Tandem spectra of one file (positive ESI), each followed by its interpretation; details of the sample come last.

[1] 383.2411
67.054; 17 [C5H7+]
95.085; 6 [C7H11+]
109.101; 100 [C8H13+]
110.104; 5
111.080; 4
119.085; 9 [C9H11+]
137.096; 8 [C9H13O+]
155.106; 25 [C9H15O2+]
173.117; 45 [C9H17O3+]
383.242; 31 [C21H35O6+ (precursor)]
Assignment: Tentative composition C21H35O6+. Another ion of the same compound would help confirm this. Retention 8.9 min.

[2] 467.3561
51.918; 20
59.047; 19
59.050; 100 [C3H7O+]
95.085; 23 [C7H11+]
109.064; 19 [C7H9O+]
109.101; 24 [C8H13+]
117.090; 82 [C6H13O2+]
123.116; 20 [C9H15+]
125.095; 17 [C8H13O+]
449.301; 17
Assignment: Tentative composition C24H51O8+. Another ion of the same compound would help confirm this. Retention 9.0 min.

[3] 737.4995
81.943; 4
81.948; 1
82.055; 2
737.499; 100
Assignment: The ion is C36H74NaO13+. Another ion of the same compound would help confirm this. Retention 9.0 min.

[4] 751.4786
87.885; 1
93.981; 1
105.102; 1 [C4H13N2O+]
249.988; 1
313.689; 1
472.536; 1
478.763; 1
679.457; 16 [C41H64N2O4P+ (loss of C3H4O2)]
680.465; 4 [C41H65N2O4P+•]
751.479; 100 [C44H68N2O6P+ (precursor)]
Assignment: The ion is C44H68N2O6P+. This scan alone may not settle the call. Retention 9.0 min.

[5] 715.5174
59.047; 25
59.050; 80 [C3H7O+]
95.085; 7 [C7H11+]
97.065; 8 [C6H9O+]
99.080; 14 [C6H11O+]
101.096; 12 [C6H13O+]
115.075; 25 [C6H11O2+]
117.091; 100 [C6H13O2+]
175.132; 21 [C9H19O3+]
405.211; 19
Assignment: [M+H]+ of C36H74O13; best candidate, uncertain: PPG (12), CC(O)COC(C)COC(C)COC(C)COC(C)COC(C)COC(C)COC(C)COC(C)COC(C)COC(C)COC(C)CO. Likely class: Organooxygen compounds. Retention 9.1 min.
Chance of each structure for C36H74O13 [M+H]+: PPG (12), CC(O)COC(C)COC(C)COC(C)COC(C)COC(C)COC(C)COC(C)COC(C)COC(C)COC(C)COC(C)CO: 65%; none of these: 35%

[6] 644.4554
59.049; 25 [C3H7O+]
73.064; 6 [C4H9O+]
87.043; 100 [C4H7O2+]
101.058; 4
115.074; 7 [C6H11O2+]
117.090; 26 [C6H13O2+]
145.086; 11 [C7H13O3+]
175.131; 4 [C9H19O3+]
531.104; 2
625.311; 2
Assignment: Likely formula C31H62O12 ([M+NH4]+, ion C31H66NO12+). Retention 9.1 min.

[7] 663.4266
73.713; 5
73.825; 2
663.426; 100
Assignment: Tentative composition C32H64NaO12+. Another ion of the same compound would help confirm this. Retention 9.2 min.

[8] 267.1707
81.069; 16 [C6H9+ (loss of C6H19O4P)]
95.085; 26 [C7H11+ (loss of C5H17O4P)]
98.984; 76 [H4O4P+ (loss of C12H24)]
109.101; 22 [C8H13+ (loss of C4H15O4P)]
123.116; 15 [C9H15+ (loss of C3H13O4P)]
151.111; 15 [C10H15O+ (loss of C2H13O3P)]
225.127; 18
249.184; 63
249.220; 16
267.172; 100 [C12H28O4P+ (precursor)]
Assignment: Tentative composition C12H28O4P+. Retention 9.2 min.

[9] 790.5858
59.050; 10 [C3H7O+]
66.978; 6
115.075; 21 [C6H11O2+]
117.090; 100 [C6H13O2+]
138.958; 5
175.132; 29 [C9H19O3+]
233.174; 12 [C12H25O4+]
299.907; 5
306.815; 5
782.522; 7
Assignment: Likely CC(O)COC(C)COC(C)COC(C)COC(C)COC(C)COC(C)COC(C)COC(C)COC(C)COC(C)COC(C)COC(C)CO (C39H80O14, [M+NH4]+). Likely class: Organooxygen compounds. Retention 9.3 min.
Chance of each structure for C39H80O14 [M+NH4]+: CC(O)COC(C)COC(C)COC(C)COC(C)COC(C)COC(C)COC(C)COC(C)COC(C)COC(C)COC(C)COC(C)CO: 73%; none of these: 27%

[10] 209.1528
100.111; 1
111.080; 1 [C7H11O+ (loss of C6H10O)]
135.080; 2 [C9H11O+ (loss of C4H10O)]
149.095; 1 [C10H13O+ (loss of C3H8O)]
149.132; 1 [C11H17+ (loss of C2H4O2)]
153.090; 1 [C9H13O2+ (loss of C4H8)]
163.111; 1 [C11H15O+ (loss of C2H6O)]
181.100; 2
191.142; 1 [C13H19O+ (loss of H2O)]
209.152; 100 [C13H21O2+ (precursor)]
Assignment: The ion is C13H21O2+. Retention 9.4 min.

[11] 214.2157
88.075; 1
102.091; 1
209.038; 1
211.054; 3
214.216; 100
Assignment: The ion is C13H28NO+. This scan alone may not settle the call. Retention 9.4 min.

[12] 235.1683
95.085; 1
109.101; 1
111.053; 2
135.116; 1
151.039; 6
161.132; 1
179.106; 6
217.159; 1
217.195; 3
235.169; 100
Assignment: Likely formula C15H22O2 ([M+H]+, ion C15H23O2+). Retention 9.4 min.

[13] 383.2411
67.054; 16 [C5H7+]
81.069; 4 [C6H9+]
95.085; 8 [C7H11+]
109.101; 100 [C8H13+]
111.080; 4 [C7H11O+]
119.085; 9 [C9H11+]
137.095; 9 [C9H13O+]
155.106; 22 [C9H15O2+]
173.116; 46 [C9H17O3+]
383.241; 29 [C21H35O6+ (precursor)]
Assignment: Tentative composition C21H35O6+. This spectrum alone may not be enough to confirm it. Retention 9.4 min.

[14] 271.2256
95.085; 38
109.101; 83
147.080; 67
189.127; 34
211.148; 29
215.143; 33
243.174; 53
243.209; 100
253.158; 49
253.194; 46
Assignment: Tentative composition C16H31O3+. This scan alone may not settle the call. Retention 9.4 min.

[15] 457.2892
109.100; 3
144.102; 4
149.095; 3
239.138; 10
242.138; 19
271.164; 5
355.221; 19
425.263; 100 [C20H42O7P+ (loss of CH4O)]
439.321; 4
457.288; 24 [C21H46O8P+ (precursor)]
Assignment: Likely formula C21H45O8P ([M+H]+, ion C21H46O8P+). This scan alone may not settle the call. Retention 9.5 min.
Chance of each structure for C21H45O8P [M+H]+: CCCCCCCCCCCCCOCCOCCOCCOCCOP(=O)(O)O: 23%; none of these: 77%

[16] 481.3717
59.047; 39
59.050; 100
95.085; 23 [C7H11+]
97.100; 18 [C7H13+]
109.101; 27 [C8H13+]
115.111; 31 [C7H15O+]
117.090; 44 [C6H13O2+]
125.095; 30 [C8H13O+]
173.153; 49 [C10H21O2+]
189.112; 19 [C9H17O4+]
Assignment: Likely formula C25H52O8 ([M+H]+, ion C25H53O8+). Likely class: Organooxygen compounds. Retention 9.5 min.

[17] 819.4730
89.862; 7
101.059; 11 [C5H9O2+]
146.981; 12
158.151; 7
221.055; 7 [C6H15NaO5P+]
321.141; 39 [C12H27NaO6P+]
357.145; 10
421.230; 100 [C18H39NaO7P+]
425.183; 7
776.064; 7
Assignment: Tentative composition C36H78NaO14P2+. Retention 9.6 min.

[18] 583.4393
59.047; 32
59.050; 100 [C3H7O+]
101.095; 37 [C6H13O+]
109.101; 18 [C8H13+]
115.075; 10 [C6H11O2+]
117.090; 72 [C6H13O2+]
121.100; 13 [C9H13+]
153.090; 11 [C9H13O2+]
159.137; 12 [C9H19O2+]
539.261; 18
Assignment: Likely formula C30H62O10 ([M+H]+, ion C30H63O10+). Likely class: Organooxygen compounds. Retention 9.6 min.
Chance of each structure for C30H62O10 [M+H]+: CC(O)COC(C)COC(C)COC(C)COC(C)COC(C)COC(C)COC(C)COC(C)COC(C)C (in silico): 10%; none of these: 90%

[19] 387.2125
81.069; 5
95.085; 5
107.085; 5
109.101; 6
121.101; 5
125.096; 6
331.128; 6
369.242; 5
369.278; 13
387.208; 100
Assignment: Low-mass fragments fit 125.096 C8H13O+, 121.101 C9H13+, 109.101 C8H13+, 107.085 C8H11+, 95.085 C7H11+, 81.069 C6H9+. Retention 9.7 min.

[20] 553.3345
67.054; 23 [C5H7+]
97.101; 42 [C7H13+]
109.101; 87 [C8H13+]
125.095; 81 [C8H13O+]
153.090; 32 [C9H13O2+]
155.106; 29 [C9H15O2+]
171.100; 29 [C9H15O3+]
173.117; 34 [C9H17O3+]
189.111; 100 [C9H17O4+]
381.226; 35 [C21H33O6+ (loss of C9H16O3)]
Assignment: Tentative composition C30H49O9+. Retention 9.7 min.

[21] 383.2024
67.054; 1 [C5H7+]
109.101; 6 [C8H13+]
155.106; 1 [C9H15O2+]
173.117; 2 [C9H17O3+]
267.119; 6 [C12H20NaO5+ (loss of C6H12O2)]
268.123; 1
281.135; 4 [C13H22NaO5+ (loss of C5H10O2)]
327.140; 15 [C14H24NaO7+ (loss of C4H8)]
328.143; 2
383.202; 100 [C18H32NaO7+ (precursor)]
Assignment: Likely Tributyl citrate, CCCCOC(=O)CC(O)(CC(=O)OCCCC)C(=O)OCCCC (C18H32O7, [M+Na]+). Likely class: Carboxylic acids and derivatives. Retention 9.7 min.
Chance of each structure for C18H32O7 [M+Na]+: Tributyl citrate, CCCCOC(=O)CC(O)(CC(=O)OCCCC)C(=O)OCCCC: 85%; tris(2-methylpropyl) 2-hydroxypropane-1,2,3-tricarboxylate, CC(C)COC(=O)CC(O)(CC(=O)OCC(C)C)C(=O)OCC(C)C: 6%; none of these: 9%

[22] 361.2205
91.053; 40 [C7H7+]
95.085; 59 [C7H11+]
109.100; 68 [C8H13+]
123.116; 46 [C9H15+]
129.018; 83 [C5H5O4+]
135.116; 42 [C10H15+]
185.080; 38 [C9H13O4+ (loss of C9H20O3)]
268.299; 80
343.225; 43
343.261; 100
Assignment: The ion is C18H33O7+. Likely class: Carboxylic acids and derivatives. This scan alone may not settle the call. Retention 9.7 min.

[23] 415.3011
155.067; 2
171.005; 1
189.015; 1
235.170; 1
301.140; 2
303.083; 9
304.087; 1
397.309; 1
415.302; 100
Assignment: The ion is C21H44NaO6+. Another ion of the same compound would help confirm this. Retention 9.8 min.

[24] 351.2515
123.114; 21
201.163; 27 [C15H21+ (loss of C6H14O4)]
241.194; 23 [C18H25+ (loss of C3H10O4)]
273.220; 32 [C19H29O+ (loss of C2H6O3)]
283.205; 90 [C20H27O+ (loss of CH8O3)]
301.215; 71 [C20H29O2+ (loss of CH6O2)]
315.231; 29 [C21H31O2+ (loss of 2 H2O)]
319.226; 28 [C20H31O3+ (loss of CH4O)]
333.242; 100
351.253; 81 [C21H35O4+ (precursor)]
Assignment: Likely formula C21H34O4 ([M+H]+, ion C21H35O4+). Likely class: Prenol lipids. Retention 9.8 min.

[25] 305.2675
71.085; 41 [C5H11+]
89.059; 100
95.085; 36 [C7H11+]
109.101; 42 [C8H13+ (loss of C9H24O4)]
121.100; 44 [C9H13+ (loss of C8H24O4)]
123.116; 42 [C9H15+ (loss of C8H22O4)]
137.096; 46 [C9H13O+ (loss of C8H24O3)]
151.096; 34 [C6H15O4+ (loss of C11H22)]
287.200; 43
287.237; 75
Assignment: Likely formula C17H36O4 ([M+H]+, ion C17H37O4+). This scan alone may not settle the call. Retention 9.8 min.
Chance of each structure for C17H36O4 [M+H]+: 2-[2-(2-undecoxyethoxy)ethoxy]ethanol, CCCCCCCCCCCOCCOCCOCCO: 16%; none of these: 84%

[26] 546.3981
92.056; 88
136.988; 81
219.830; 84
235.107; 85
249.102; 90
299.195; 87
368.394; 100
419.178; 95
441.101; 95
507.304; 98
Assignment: Tentative composition C29H56NO8+. This scan alone may not settle the call. Retention 9.9 min.

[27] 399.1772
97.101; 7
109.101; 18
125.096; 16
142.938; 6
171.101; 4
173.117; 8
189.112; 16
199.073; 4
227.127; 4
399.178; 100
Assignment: Low-mass fragments fit 173.117 C9H17O3+, 171.101 C9H15O3+, 125.096 C8H13O+, 109.101 C8H13+, 97.101 C7H13+. Retention 10.0 min.

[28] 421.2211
71.085; 5 [C5H11+]
85.101; 6 [C6H13+]
89.059; 16 [C4H9O2+]
109.101; 4
133.085; 13 [C6H13O3+]
177.111; 3
239.147; 3
321.142; 3
341.265; 100 [C18H38NaO4+ (loss of SO3)]
363.285; 5
Assignment: Tentative composition C18H38NaO7S+. Likely class: Organic sulfuric acids and derivatives. Retention 10.1 min.
Chance of each structure for C18H38O7S [M+Na]+: 2-[2-(2-dodecoxyethoxy)ethoxy]ethyl hydrogen sulfate, CCCCCCCCCCCCOCCOCCOCCOS(=O)(=O)O: 28%; none of these: 72%

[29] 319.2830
71.085; 21 [C5H11+]
85.101; 24 [C6H13+]
89.059; 100
95.085; 14 [C7H11+]
107.070; 13 [C4H11O3+]
109.101; 18 [C8H13+]
133.086; 23
151.096; 38 [C6H15O4+ (loss of C12H24)]
301.215; 21
301.251; 26
Assignment: Likely Triethylene Glycol Monododecyl Ether, CCCCCCCCCCCCOCCOCCOCCO or a close isomer (C18H38O4, [M+H]+). Likely class: Organooxygen compounds. Retention 10.2 min.
Chance of each structure for C18H38O4 [M+H]+: Triethylene Glycol Monododecyl Ether, CCCCCCCCCCCCOCCOCCOCCO: 76%; none of these: 24%

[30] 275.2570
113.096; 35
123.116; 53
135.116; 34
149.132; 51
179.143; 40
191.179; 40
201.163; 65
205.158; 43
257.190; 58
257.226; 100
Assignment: The ion is C16H35O3+. This scan alone may not settle the call. Retention 10.2 min.

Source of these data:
Source given for the study: environmental samples
MS platform: LTQ Orbitrap Elite
Material: sea spray aerosol on filter
Title: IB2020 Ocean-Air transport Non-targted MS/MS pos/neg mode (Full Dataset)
